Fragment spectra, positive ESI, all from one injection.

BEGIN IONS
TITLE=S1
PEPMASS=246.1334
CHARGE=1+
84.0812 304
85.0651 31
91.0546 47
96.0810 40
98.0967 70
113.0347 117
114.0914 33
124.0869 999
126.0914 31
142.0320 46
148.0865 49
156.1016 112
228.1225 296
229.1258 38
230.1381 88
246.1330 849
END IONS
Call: Best ion formula, uncertain: C11H20NO5+. This scan alone may not settle the call. Retention time: 5.8 min.

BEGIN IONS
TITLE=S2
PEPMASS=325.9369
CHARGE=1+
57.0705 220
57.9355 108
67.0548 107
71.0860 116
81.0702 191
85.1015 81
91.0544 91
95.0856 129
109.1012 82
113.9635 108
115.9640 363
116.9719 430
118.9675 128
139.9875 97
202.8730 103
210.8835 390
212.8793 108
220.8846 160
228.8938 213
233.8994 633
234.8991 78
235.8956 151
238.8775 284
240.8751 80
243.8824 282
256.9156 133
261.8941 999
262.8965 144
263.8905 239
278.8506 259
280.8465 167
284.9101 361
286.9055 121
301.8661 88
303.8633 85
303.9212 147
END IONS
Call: Reads as inorganic or metal-containing ion. Retention time: 5.7 min.

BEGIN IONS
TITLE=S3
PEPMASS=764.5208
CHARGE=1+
55.0549 91 C4H7+
57.0705 205 C4H9+
60.0814 61 C3H10N+
67.0548 236 C5H7+
69.0704 87 C5H9+
70.0657 157 C4H8N+
71.0860 135 C5H11+
72.0813 48 C4H10N+
79.0547 198 C6H7+
81.0703 216 C6H9+
83.0860 58 C6H11+
84.0448 53 C4H6NO+
84.0813 97 C5H10N+
85.1015 62 C6H13+
86.0968 389 C5H12N+
87.1000 63
91.0545 303 C7H7+
93.0702 155 C7H9+
95.0495 49 C6H7O+
95.0858 192 C7H11+
98.9843 52 H4O4P+
105.0701 122 C8H9+
109.1013 72 C8H13+
110.0714 45
117.0700 96 C9H9+
119.0856 74 C9H11+
120.0808 46 C8H10N+
124.9998 212 C2H6O4P+
129.1022 51
131.0855 81 C10H11+
184.0731 999 C5H15NO4P+
185.0767 207
186.0774 102
623.5018 603
624.5052 260
625.5154 126
END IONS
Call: Best ion formula, uncertain: C43H75NO8P+. Class: Glycerophospholipids. Retention time: 5.8 min.

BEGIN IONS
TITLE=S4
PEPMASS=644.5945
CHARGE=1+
55.0548 73 C4H7+
56.0501 77 C3H6N+
67.0547 45 C5H7+
69.0703 35 C5H9+
70.0657 810 C4H8N+
72.0813 240 C4H10N+
79.0546 96 C6H7+
81.0703 95 C6H9+
82.0656 30
84.0447 200 C4H6NO+
84.0812 523 C5H10N+
85.0844 28
86.0968 526 C5H12N+
87.0561 29
87.0999 27
91.0546 94 C7H7+
93.0700 43 C7H9+
95.0859 46 C7H11+
102.0552 100 C4H8NO2+
104.1073 42 C5H14NO+
109.1015 28
110.0715 202
113.9638 77
115.0863 26
115.9635 40
120.0808 177 C8H10N+
124.9995 26
129.1022 326
136.0607 26
136.0759 59 C8H10NO+
156.9902 28
184.0730 230
236.9479 33
264.2680 26
283.0175 105
644.5935 999 C40H79NNaO3+ precursor
END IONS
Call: Likely the lipid Cer 40:1;O2 (C40H79NO3, [M+Na]+). Another ion of the same compound would help confirm this. Retention time: 5.8 min.

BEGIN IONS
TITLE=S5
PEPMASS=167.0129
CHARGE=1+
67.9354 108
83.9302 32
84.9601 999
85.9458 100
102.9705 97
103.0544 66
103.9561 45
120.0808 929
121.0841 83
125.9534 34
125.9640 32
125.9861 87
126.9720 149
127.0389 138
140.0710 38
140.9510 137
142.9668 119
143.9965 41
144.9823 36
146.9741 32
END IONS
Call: Reads as inorganic or metal-containing ion. This scan alone may not settle the call. Retention time: 5.8 min.

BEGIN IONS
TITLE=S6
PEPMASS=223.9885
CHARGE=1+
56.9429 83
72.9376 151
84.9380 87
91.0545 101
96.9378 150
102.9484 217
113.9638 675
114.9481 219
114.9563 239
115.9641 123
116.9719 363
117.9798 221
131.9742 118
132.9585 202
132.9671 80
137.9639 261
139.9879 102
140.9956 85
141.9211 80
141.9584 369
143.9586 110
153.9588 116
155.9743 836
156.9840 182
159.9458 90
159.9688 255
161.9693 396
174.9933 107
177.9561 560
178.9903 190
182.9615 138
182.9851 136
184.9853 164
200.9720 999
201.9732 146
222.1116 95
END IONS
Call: Reads as inorganic or metal-containing ion. Retention time: 5.8 min.

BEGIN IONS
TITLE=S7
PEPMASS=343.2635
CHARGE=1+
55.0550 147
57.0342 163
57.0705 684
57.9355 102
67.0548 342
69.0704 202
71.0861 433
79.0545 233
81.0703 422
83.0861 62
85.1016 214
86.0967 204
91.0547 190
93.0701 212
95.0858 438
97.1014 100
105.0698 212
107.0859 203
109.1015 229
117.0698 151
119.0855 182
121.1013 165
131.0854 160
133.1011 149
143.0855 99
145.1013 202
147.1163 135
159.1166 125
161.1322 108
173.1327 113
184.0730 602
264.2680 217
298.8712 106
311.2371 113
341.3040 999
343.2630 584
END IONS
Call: Mass differences fit CH4O to 311.2371. By mass alone: 173.1327 C13H17+, 161.1322 C12H17+, 159.1166 C12H15+, 147.1163 C11H15+, 145.1013 C11H13+, 143.0855 C11H11+, 133.1011 C10H13+, 131.0854 C10H11+, 121.1013 C9H13+, 119.0855 C9H11+, 117.0698 C9H9+, 109.1015 C8H13+, 107.0859 C8H11+, 105.0698 C8H9+, 97.1014 C7H13+, 95.0858 C7H11+, 93.0701 C7H9+, 91.0547 C7H7+, 86.0967 C5H12N+, 85.1016 C6H13+, 83.0861 C6H11+, 81.0703 C6H9+, 79.0545 C6H7+, 71.0861 C5H11+, 69.0704 C5H9+, 67.0548 C5H7+, 57.0705 C4H9+, 57.0342 C3H5O+, 55.0550 C4H7+. Often a marker: 91.0547 (benzyl or tropylium); isomers are possible. No confident formula. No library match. Retention time: 5.8 min.

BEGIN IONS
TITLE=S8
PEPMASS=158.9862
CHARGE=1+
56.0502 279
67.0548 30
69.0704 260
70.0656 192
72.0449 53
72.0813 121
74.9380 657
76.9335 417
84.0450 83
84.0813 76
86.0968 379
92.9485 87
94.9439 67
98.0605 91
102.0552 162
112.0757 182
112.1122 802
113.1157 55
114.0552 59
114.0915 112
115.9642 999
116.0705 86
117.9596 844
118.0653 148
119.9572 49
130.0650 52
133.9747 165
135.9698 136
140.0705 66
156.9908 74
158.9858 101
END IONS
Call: Reads as inorganic or metal-containing ion. This scan alone may not settle the call. Retention time: 5.8 min.

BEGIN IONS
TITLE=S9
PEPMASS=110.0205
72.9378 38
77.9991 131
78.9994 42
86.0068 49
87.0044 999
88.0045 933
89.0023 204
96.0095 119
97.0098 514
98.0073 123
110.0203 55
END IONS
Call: Likely magnesium adduct ion: MgC2H4N3O+. This scan alone may not settle the call. Retention time: 5.8 min.

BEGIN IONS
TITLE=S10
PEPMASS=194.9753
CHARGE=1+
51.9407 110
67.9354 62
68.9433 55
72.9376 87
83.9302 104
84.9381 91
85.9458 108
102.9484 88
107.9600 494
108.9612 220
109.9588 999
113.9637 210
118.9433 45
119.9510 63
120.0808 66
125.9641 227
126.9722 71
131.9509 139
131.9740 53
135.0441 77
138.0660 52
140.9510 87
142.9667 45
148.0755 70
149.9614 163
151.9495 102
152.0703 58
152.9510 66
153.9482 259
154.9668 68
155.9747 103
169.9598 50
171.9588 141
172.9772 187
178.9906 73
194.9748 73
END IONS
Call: Reads as inorganic or metal-containing ion. Retention time: 5.8 min.

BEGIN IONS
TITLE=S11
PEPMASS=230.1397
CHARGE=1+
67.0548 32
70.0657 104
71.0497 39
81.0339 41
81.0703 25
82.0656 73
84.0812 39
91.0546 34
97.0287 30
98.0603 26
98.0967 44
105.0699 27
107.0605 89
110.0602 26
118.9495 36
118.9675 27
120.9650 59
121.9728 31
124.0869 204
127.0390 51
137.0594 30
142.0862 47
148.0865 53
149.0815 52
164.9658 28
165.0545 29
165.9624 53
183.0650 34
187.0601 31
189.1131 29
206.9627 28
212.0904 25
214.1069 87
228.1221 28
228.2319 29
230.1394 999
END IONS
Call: Best ion formula, uncertain: C12H16N5+. This scan alone may not settle the call. Retention time: 5.8 min.

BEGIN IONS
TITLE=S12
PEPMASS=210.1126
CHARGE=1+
55.0550 107 C4H7+
67.0548 178 C5H7+
70.0657 211 C4H8N+
79.0547 142 C6H7+
81.0339 120 C5H5O+
81.0704 144 C6H9+
82.0656 115 C5H8N+
83.0496 105 C5H7O+
84.9601 129
86.0968 156 C5H12N+
91.0547 104 C7H7+
93.0702 146 C7H9+
94.0656 134 C6H8N+
95.0494 141 C6H7O+
95.0859 157 C7H11+
98.0603 177 C5H8NO+
110.0601 200 C6H8NO+
111.0443 105 C6H7O2+ (C5H9NO lost)
114.0664 151
117.9595 999
118.9674 218
119.9571 158
122.0601 117 C7H8NO+ (C4H8O2 lost)
134.0964 194 C9H12N+ (C2H4O3 lost)
135.9699 231
137.0602 99 C8H9O2+ (C3H7NO lost)
141.0547 122 C7H9O3+ (C4H7N lost)
150.0909 127 C9H12NO+ (C2H4O2 lost)
152.0705 113 C8H10NO2+ (C3H6O lost)
158.9857 156
164.1067 303 C10H14NO+ (CH2O2 lost)
166.0856 100 C9H12NO2+ (C2H4O lost)
185.9974 113
192.1016 141 C11H14NO2+ (H2O lost)
194.0801 146
210.1115 476 C11H16NO3+ precursor
END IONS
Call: Best ion formula, uncertain: C11H16NO3+. Retention time: 5.8 min.

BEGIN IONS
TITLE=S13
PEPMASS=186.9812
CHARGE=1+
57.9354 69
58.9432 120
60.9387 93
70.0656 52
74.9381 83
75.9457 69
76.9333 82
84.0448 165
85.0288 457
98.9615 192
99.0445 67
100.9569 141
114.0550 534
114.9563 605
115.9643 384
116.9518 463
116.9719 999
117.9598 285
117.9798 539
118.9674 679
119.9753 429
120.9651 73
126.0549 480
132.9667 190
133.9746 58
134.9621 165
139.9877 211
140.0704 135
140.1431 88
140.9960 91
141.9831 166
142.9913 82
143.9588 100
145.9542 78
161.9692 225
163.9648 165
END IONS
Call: Reads as inorganic or metal-containing ion. Retention time: 5.8 min.

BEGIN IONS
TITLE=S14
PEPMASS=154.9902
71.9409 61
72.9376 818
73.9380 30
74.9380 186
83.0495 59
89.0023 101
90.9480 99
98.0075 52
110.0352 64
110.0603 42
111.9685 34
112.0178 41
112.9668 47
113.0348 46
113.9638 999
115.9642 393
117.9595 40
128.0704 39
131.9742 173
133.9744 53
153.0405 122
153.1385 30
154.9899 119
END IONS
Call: Reads as inorganic or metal-containing ion. Retention time: 5.8 min.

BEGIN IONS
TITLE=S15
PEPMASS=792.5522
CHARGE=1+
56.0502 235 C3H6N+
57.0706 348 C4H9+
67.0548 477 C5H7+
69.0704 232 C5H9+
70.0657 999 C4H8N+
71.0861 216 C5H11+
72.0813 288 C4H10N+
74.0605 127 C3H8NO+
79.0547 372 C6H7+
81.0703 411 C6H9+
83.0859 100 C6H11+
84.0448 384 C4H6NO+
84.0812 793 C5H10N+
85.1017 119 C6H13+
86.0968 953 C5H12N+
87.1001 99
91.0546 605 C7H7+
93.0702 279 C7H9+
95.0858 313 C7H11+
97.1014 96 C7H13+
102.0552 128 C4H8NO2+
105.0702 223 C8H9+
109.1013 127 C8H13+
110.0714 308
117.0700 181 C9H9+
119.0857 114 C9H11+
120.0808 342 C8H10N+
124.9998 189 C2H6O4P+
129.1022 441
131.0858 153 C10H11+
136.0756 167 C8H10NO+
184.0731 808 C5H15NO4P+
185.0769 157
650.5208 157
651.5330 979
652.5370 398
END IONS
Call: Ion formula C45H79NO8P+; adduct and structure open. Class: Glycerophospholipids. This scan alone may not settle the call. Retention time: 5.8 min.

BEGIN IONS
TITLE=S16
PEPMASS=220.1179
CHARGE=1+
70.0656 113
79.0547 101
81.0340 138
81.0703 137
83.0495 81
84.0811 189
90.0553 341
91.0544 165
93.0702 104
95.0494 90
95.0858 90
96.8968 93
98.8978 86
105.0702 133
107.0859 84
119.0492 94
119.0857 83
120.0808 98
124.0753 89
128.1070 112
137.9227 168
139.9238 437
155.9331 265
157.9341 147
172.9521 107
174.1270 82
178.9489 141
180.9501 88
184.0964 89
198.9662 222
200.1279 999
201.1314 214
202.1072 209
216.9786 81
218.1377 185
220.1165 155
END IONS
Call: Best ion formula, uncertain: C9H18NO5+. The call may need more than this one scan. Some main peaks are unassigned, so the spectrum may be mixed. Retention time: 5.8 min.

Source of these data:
Organism: Mus musculus
Mass spectrometer: Q Exactive Plus
Study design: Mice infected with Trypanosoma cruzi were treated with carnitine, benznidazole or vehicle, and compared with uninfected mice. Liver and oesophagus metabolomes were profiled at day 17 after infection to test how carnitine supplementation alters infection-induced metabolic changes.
Run details: treatment: uninfected, no treatment; health: healthy; strain: C3H/HeJ; material: liver; time: 17 days after infection; method: C8 column, positive mode, Q Exactive Plus
Data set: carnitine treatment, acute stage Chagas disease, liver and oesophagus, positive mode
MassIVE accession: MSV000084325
